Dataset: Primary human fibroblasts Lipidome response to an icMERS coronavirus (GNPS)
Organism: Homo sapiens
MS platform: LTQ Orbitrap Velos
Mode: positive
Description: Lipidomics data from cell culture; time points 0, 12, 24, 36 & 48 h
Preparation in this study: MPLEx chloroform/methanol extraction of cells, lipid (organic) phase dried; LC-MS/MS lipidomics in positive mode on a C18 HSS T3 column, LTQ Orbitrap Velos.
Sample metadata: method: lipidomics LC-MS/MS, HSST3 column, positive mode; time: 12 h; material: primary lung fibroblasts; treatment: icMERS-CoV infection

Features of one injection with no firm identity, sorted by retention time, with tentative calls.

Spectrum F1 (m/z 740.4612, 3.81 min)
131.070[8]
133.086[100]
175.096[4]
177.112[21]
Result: [M+NH4]+ of C32H66O17; probably HO-PEG16-OH, OCCOCCOCCOCCOCCOCCOCCOCCOCCOCCOCCOCCOCCOCCOCCOCCO or a near isomer. Likely class: Organooxygen compounds. Confidence 0.76.
Candidates for C32H66O17 [M+NH4]+, with the chance of each: 0.49 HO-PEG16-OH, OCCOCCOCCOCCOCCOCCOCCOCCOCCOCCOCCOCCOCCOCCOCCOCCO | 0.03 CCOC(O)COCCOCCOCCOCCOCCOCCOCCOCCOCCOCCOCCOCCOCCOCCO | 0.48 not listed
Peak assignments: 177.112: C8H17O4+ | 175.096: C8H15O4+ | 133.086: C6H13O3+ | 131.070: C6H11O3+

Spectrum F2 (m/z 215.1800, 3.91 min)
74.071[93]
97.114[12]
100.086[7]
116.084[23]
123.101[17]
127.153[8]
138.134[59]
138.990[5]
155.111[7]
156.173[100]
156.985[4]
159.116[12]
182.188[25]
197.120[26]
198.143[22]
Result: Precursor loses C4H8 to 159.116. Low-mass fragments fit 159.116 C12H15+.

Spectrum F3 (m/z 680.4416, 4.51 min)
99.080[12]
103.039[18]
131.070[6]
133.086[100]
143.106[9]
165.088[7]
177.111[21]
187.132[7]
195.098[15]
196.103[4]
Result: Ion formula probably C30H66NO15+. Confidence 0.65.
Candidates for C30H62O15 [M+NH4]+, with the chance of each: 0.30 OCCOCCOCCOCCOCCOCCOCCCCOCCOCCOCCOCCOCCOCCOCCO | 0.70 not listed
Peak assignments: 187.132: C10H19O3+ | 177.111: C8H17O4+ | 143.106: C8H15O2+ | 133.086: C6H13O3+ | 131.070: C6H11O3+ | 103.039: C4H7O3+ | 99.080: C6H11O+

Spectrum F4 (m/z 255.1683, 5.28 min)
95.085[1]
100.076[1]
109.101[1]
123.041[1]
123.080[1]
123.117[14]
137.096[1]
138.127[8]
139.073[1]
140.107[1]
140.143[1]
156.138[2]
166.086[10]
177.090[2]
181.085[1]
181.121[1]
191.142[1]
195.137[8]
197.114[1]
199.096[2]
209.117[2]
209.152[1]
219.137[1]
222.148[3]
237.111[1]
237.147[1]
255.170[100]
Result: C13H23N2O3+; most likely C13H22N2O3 as [M+H]+. No structure assigned. Confidence 0.72.
Candidates for C13H22N2O3 [M+H]+, with the chance of each: 0.09 CC1(C)CC(N2C(=O)CCC2=O)CC(C)(C)N1O | 0.09 CC1(C)CC(NC(=O)C=CC=O)CC(C)(C)N1O | 0.82 not listed
Peak assignments: 255.170: precursor | 209.117: C12H17O3+ (loss of CH6N2) | 195.137: C12H19O2+ (loss of CH4N2O) | 181.121: C11H17O2+ (loss of C2H6N2O) | 181.085: C10H13O3+ (loss of C3H10N2) | 177.090: C11H13O2+ (loss of C2H10N2O) | 166.086: C9H12NO2+ (loss of C4H11NO) | 156.138: C9H18NO+ (loss of C4H5NO2) | 140.143: C9H18N+ | 140.107: C8H14NO+ | 138.127: C9H16N+ | 137.096: C9H13O+ | 123.117: C9H15+ | 123.080: C8H11O+ | 109.101: C8H13+ | 100.076: C5H10NO+ | 95.085: C7H11+

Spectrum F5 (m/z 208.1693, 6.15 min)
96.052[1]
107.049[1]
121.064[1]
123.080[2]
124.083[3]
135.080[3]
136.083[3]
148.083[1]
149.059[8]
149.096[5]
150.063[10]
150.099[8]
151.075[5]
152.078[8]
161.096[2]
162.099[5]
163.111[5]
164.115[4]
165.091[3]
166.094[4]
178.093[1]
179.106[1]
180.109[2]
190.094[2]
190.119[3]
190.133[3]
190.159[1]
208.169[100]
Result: Ion formula probably C13H22NO+.

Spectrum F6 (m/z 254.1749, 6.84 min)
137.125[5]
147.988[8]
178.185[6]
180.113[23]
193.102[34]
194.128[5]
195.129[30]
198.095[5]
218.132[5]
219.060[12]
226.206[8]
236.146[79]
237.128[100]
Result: Ion formula probably C14H24NO3+. Some main peaks are unassigned, so the spectrum may be mixed.

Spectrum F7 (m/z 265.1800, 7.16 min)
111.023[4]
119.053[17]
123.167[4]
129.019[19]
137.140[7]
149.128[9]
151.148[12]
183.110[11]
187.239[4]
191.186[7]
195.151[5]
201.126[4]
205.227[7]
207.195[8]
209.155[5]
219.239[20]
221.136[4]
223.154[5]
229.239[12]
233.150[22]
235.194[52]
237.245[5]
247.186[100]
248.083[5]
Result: The ion is C16H25O3+. A better scan would help confirm this. Some main peaks are unassigned, so the spectrum may be mixed.

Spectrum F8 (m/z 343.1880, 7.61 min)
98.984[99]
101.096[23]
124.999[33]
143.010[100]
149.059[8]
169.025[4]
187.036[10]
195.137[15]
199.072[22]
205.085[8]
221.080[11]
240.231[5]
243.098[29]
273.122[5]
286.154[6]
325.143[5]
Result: Tentatively bis(2-butoxyethyl) 2-hydroxyethyl phosphate, CCCCOCCOP(=O)(OCCO)OCCOCCCC or a related isomer (C14H31O7P, [M+H]+). Likely class: Organic phosphoric acids and derivatives. Confidence 0.52.
Candidates for C14H31O7P [M+H]+, with the chance of each: 0.35 bis(2-butoxyethyl) 2-hydroxyethyl phosphate, CCCCOCCOP(=O)(OCCO)OCCOCCCC | 0.05 CCCCOCCOCCOP(=O)(O)OCCOCCCC (in silico) | 0.60 not listed
Peak assignments: 243.098: C8H20O6P+ | 199.072: C6H16O5P+ | 195.137: C12H19O2+ | 187.036: C4H12O6P+ | 169.025: C4H10O5P+ | 149.059: C9H9O2+ | 143.010: C2H8O5P+ | 124.999: C2H6O4P+ | 101.096: C6H13O+ | 98.984: H4O4P+

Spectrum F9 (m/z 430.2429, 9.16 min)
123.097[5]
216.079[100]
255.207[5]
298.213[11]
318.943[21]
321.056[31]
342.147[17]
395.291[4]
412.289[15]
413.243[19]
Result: Tentatively COC(=O)CCC(=O)OCCN1C(C)(C)CC(OC(=O)CCC(=O)OC)CC1(C)C (C21H35NO8, [M+H]+). Likely class: Carboxylic acids and derivatives. A better scan would help confirm this. Confidence 0.63.
Candidates for C21H35NO8 [M+H]+, with the chance of each: 0.63 COC(=O)CCC(=O)OCCN1C(C)(C)CC(OC(=O)CCC(=O)OC)CC1(C)C | 0.37 not listed
Peak assignments: 413.243: C21H35NO7+• | 216.079: C16H10N+

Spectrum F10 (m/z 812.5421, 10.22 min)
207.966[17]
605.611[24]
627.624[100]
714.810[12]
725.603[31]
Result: Ion formula probably C44H79NO10P+. Some main peaks are unassigned, so the spectrum may be mixed.

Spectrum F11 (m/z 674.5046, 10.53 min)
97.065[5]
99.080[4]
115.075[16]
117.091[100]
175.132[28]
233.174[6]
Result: [M+NH4]+ of C33H68O12; probably PPG (11), CC(O)COC(C)COC(C)COC(C)COC(C)COC(C)COC(C)COC(C)COC(C)COC(C)COC(C)CO or a near isomer. Likely class: Organooxygen compounds. Confidence 0.78.
Candidates for C33H68O12 [M+NH4]+, with the chance of each: 0.34 PPG (11), CC(O)COC(C)COC(C)COC(C)COC(C)COC(C)COC(C)COC(C)COC(C)COC(C)COC(C)CO | 0.66 not listed
Peak assignments: 233.174: C12H25O4+ | 175.132: C9H19O3+ | 117.091: C6H13O2+ | 115.075: C6H11O2+ | 99.080: C6H11O+ | 97.065: C6H9O+

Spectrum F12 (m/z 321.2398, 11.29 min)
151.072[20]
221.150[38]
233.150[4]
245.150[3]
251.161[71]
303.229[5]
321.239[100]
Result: Ion formula probably C18H34NaO3+. This spectrum alone may not be enough to confirm it. Confidence 0.72.
Peak assignments: 321.239: precursor | 303.229: C18H32NaO2+ (loss of H2O) | 251.161: C13H24NaO3+ (loss of C5H10) | 233.150: C13H22NaO2+ (loss of C5H12O) | 221.150: C12H22NaO2+ | 151.072: C7H12NaO2+

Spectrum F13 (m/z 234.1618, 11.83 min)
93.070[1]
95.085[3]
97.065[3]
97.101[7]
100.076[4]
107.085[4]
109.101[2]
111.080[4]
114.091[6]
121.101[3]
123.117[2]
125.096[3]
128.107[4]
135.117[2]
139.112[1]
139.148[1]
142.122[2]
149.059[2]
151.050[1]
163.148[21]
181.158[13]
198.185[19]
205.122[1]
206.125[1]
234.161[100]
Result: Ion formula probably C12H25ClNO+. Confidence 0.79.
Peak assignments: 234.161: precursor | 198.185: C12H24NO+ (loss of HCl) | 142.122: C8H16NO+ (loss of C4H9Cl) | 139.148: C10H19+ (loss of C2H6ClNO) | 128.107: C7H14NO+ | 125.096: C8H13O+ | 123.117: C9H15+ | 121.101: C9H13+ | 114.091: C6H12NO+ | 111.080: C7H11O+ | 109.101: C8H13+ | 107.085: C8H11+ | 100.076: C5H10NO+ | 97.101: C7H13+ | 97.065: C6H9O+ | 95.085: C7H11+ | 93.070: C7H9+

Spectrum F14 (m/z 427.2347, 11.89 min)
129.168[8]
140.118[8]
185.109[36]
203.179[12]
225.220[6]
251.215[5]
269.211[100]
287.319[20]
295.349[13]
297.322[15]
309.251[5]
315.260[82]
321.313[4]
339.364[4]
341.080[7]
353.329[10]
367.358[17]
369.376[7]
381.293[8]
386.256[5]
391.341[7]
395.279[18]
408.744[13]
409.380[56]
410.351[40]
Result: Ion formula probably C24H27N8+. Some main peaks are unassigned, so the spectrum may be mixed.

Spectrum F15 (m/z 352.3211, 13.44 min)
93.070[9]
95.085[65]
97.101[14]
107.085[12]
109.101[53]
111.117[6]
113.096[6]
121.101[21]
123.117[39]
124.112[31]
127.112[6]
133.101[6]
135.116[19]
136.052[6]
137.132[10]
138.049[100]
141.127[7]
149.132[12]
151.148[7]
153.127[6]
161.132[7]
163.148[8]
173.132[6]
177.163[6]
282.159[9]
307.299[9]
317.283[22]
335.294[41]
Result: The ion is C22H42NO2+. Confidence 0.99.
Peak assignments: 335.294: C22H39O2+ (loss of NH3) | 317.283: C22H37O+ (loss of H2O + NH3) | 307.299: C21H39O+ (loss of CH3NO) | 177.163: C13H21+ | 173.132: C13H17+ | 163.148: C12H19+ | 161.132: C12H17+ | 153.127: C10H17O+ | 151.148: C11H19+ | 149.132: C11H17+ | 141.127: C9H17O+ | 137.132: C10H17+ | 135.116: C10H15+ | 133.101: C10H13+ | 127.112: C8H15O+ | 124.112: C8H14N+ | 123.117: C9H15+ | 121.101: C9H13+ | 113.096: C7H13O+ | 111.117: C8H15+ | 109.101: C8H13+ | 107.085: C8H11+ | 97.101: C7H13+ | 95.085: C7H11+ | 93.070: C7H9+
